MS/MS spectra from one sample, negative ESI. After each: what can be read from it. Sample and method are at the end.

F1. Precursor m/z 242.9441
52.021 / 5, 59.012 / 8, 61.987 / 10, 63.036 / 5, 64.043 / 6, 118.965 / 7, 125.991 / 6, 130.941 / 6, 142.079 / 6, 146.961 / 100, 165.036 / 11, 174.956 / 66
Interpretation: Likely inorganic or metal-containing ion. This scan alone may not settle the call. Eluted at 8.2 min. CE 30.

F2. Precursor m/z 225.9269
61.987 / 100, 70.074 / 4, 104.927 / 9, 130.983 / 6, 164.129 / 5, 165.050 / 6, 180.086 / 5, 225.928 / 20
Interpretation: Likely inorganic or metal-containing ion. Eluted at 8.0 min. CE 30.

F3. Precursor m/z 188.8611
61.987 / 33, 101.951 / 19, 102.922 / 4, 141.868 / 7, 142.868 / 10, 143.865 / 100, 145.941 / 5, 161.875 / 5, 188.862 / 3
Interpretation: Likely inorganic or metal-containing ion. Eluted at 8.0 min. CE 30.

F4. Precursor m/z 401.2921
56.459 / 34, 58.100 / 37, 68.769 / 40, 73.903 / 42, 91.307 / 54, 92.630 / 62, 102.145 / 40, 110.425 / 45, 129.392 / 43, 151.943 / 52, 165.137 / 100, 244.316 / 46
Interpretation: Best ion formula, uncertain: C22H41O6-. Some main peaks are unassigned, so the spectrum may be mixed. Eluted at 10.6 min. CE 30.

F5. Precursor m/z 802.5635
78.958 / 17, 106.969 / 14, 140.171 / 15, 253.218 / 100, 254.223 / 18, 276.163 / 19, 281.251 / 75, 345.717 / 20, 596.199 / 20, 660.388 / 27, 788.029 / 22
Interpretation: Ion formula C43H81NO10P-; adduct and structure open. Eluted at 9.4 min. CE 30.

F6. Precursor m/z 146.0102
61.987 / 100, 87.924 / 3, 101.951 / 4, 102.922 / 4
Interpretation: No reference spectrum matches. Formula candidates: C4H4NO5-, score 0.76. Eluted at 8.2 min. CE 30.

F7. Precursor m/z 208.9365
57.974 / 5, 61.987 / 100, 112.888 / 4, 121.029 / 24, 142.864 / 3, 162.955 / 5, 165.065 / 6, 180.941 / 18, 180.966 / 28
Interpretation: Likely inorganic or metal-containing ion. Eluted at 8.4 min. CE 30.

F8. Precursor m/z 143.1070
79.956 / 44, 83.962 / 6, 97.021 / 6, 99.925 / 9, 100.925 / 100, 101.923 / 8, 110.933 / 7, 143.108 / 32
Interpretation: Likely inorganic or metal-containing ion. The spectrum may be mixed. Eluted at 10.4 min. CE 30.

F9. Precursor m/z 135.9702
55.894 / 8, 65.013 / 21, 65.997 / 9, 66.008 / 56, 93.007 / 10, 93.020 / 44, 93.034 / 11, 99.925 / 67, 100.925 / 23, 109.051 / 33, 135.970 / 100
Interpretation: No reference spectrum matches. Formula: undetermined. The spectrum may be mixed. Eluted at 10.3 min. CE 30.

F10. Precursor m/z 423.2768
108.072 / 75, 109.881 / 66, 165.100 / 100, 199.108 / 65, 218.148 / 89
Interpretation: Best ion formula, uncertain: C24H39O6-. Some main peaks are unassigned, so the spectrum may be mixed. Eluted at 9.8 min. CE 30.

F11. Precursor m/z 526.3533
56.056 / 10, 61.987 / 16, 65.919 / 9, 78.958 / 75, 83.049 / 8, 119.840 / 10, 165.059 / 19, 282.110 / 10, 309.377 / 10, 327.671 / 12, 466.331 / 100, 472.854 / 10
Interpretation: Ion formula C25H53NO8P-; adduct and structure open. This scan alone may not settle the call. Eluted at 8.2 min. CE 30.

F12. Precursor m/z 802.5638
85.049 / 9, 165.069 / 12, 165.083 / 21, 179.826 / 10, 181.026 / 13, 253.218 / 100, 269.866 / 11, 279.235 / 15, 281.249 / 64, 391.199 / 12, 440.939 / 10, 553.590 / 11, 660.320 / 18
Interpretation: Ion formula C43H81NO10P-; adduct and structure open. Eluted at 8.9 min. CE 30.

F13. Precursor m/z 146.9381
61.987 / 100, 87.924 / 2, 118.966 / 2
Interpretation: Likely inorganic or metal-containing ion. This scan alone may not settle the call. The spectrum may be mixed. Eluted at 8.1 min. CE 30.

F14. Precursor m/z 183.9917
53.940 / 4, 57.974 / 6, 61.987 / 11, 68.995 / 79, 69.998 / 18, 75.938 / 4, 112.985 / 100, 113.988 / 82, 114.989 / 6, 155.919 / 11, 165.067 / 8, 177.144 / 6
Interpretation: Ion formula C3HF6O2-; adduct and structure open. Class: Organooxygen compounds. The selected precursor is its M+1 isotope peak. Eluted at 8.7 min. CE 30.

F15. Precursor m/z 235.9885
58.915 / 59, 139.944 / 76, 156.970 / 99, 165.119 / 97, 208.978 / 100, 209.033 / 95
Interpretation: Likely inorganic or metal-containing ion. Eluted at 10.1 min. CE 30.

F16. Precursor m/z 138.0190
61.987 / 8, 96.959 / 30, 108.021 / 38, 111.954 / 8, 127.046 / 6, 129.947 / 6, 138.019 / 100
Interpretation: Likely inorganic or metal-containing ion. Eluted at 9.0 min. CE 30.

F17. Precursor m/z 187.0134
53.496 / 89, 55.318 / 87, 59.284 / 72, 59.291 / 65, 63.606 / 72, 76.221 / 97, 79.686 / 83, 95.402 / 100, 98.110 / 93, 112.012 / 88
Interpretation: Likely inorganic or metal-containing ion. This scan alone may not settle the call. Eluted at 9.6 min. CE 30.

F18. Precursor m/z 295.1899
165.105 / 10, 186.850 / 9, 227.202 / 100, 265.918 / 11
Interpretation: Best ion formula, uncertain: C15H28NaO4-. This ion alone may not settle the call. Eluted at 10.0 min. CE 30.

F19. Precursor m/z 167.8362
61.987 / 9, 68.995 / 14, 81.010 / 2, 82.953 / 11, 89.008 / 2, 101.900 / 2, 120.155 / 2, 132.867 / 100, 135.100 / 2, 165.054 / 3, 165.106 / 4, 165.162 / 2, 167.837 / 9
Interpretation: Likely inorganic or metal-containing ion. Eluted at 10.0 min. CE 30.

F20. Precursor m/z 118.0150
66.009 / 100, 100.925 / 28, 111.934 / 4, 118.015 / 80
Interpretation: Best ion formula, uncertain: C3H4NO4-. The spectrum may be mixed. Eluted at 9.5 min. CE 30.

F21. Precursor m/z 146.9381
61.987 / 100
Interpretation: Likely inorganic or metal-containing ion. The spectrum may be mixed. Eluted at 8.4 min. CE 30.

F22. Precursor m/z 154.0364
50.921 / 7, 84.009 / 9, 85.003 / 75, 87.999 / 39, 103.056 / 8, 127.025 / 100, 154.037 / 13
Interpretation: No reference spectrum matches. Formula: undetermined. Losses from the precursor: HCN to 127.025. The spectrum may be mixed. Eluted at 9.9 min. CE 30.

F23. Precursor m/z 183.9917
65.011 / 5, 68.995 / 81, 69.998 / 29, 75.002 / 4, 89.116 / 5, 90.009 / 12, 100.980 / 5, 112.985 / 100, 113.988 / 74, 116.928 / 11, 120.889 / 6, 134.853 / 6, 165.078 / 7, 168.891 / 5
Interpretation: Ion formula C3HF6O2-; adduct and structure open. Class: Organooxygen compounds. The selected precursor is its M+1 isotope peak. Eluted at 9.5 min. CE 30.

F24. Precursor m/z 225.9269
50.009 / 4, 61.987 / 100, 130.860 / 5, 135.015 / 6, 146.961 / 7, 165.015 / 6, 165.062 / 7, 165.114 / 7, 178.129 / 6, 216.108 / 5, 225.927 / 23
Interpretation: Likely inorganic or metal-containing ion. This scan alone may not settle the call. Eluted at 8.5 min. CE 30.

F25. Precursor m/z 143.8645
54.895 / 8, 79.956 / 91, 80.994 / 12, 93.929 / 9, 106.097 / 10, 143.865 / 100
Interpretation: Likely inorganic or metal-containing ion. Eluted at 8.0 min. CE 30.

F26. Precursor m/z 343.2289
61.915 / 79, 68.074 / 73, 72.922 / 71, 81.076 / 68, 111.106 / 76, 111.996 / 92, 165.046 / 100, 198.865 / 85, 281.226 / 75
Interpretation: Best ion formula, uncertain: C22H31O3-. Some main peaks are unassigned, so the spectrum may be mixed. Eluted at 8.2 min. CE 30.

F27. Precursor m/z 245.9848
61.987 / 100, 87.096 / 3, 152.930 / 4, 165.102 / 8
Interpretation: Likely inorganic or metal-containing ion. Eluted at 10.3 min. CE 30.

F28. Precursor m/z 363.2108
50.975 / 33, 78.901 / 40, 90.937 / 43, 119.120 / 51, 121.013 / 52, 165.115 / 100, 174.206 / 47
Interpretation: Ion formula C22H32ClO2-; adduct and structure open. This ion alone may not settle the call. Some main peaks are unassigned, so the spectrum may be mixed. Eluted at 10.1 min. CE 30.

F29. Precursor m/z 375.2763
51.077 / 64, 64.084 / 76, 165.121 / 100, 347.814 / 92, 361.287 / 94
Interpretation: Best ion formula, uncertain: C20H39O6-. Some main peaks are unassigned, so the spectrum may be mixed. Eluted at 10.3 min. CE 30.

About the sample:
Organism or sample type: Homo sapiens
Instrument: Thermo Q Exactive Orbitrap
Material: cultured cells
Treatment: normoxia (control)
Strain: 5637 bladder cancer cell line
Method: negative mode, reversed phase
Time: 24 h
This injection: chromatography: Reversed phase; Acquity UPLC HSS T3 (150 x 2.1mm,1.8um)
Project: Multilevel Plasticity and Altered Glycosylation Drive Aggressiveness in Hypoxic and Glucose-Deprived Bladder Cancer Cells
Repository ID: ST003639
